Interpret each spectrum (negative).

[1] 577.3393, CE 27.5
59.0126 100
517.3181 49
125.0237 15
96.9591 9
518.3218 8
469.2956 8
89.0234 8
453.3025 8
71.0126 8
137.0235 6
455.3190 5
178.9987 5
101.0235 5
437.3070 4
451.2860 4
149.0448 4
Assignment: Ion formula probably C32H49O9-.

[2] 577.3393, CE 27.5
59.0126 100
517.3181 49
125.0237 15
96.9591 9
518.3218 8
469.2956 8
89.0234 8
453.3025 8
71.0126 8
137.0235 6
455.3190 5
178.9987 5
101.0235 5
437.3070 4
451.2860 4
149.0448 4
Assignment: Ion formula probably C32H49O9-.

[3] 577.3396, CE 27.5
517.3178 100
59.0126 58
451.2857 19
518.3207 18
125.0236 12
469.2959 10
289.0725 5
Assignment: Fragments: 517.3178 C30H45O7-, 469.2959 C29H41O5-, 451.2857 C29H39O4-, 125.0236 C6H5O3-. Ion formula probably C32H49O9-. Confidence 0.53.
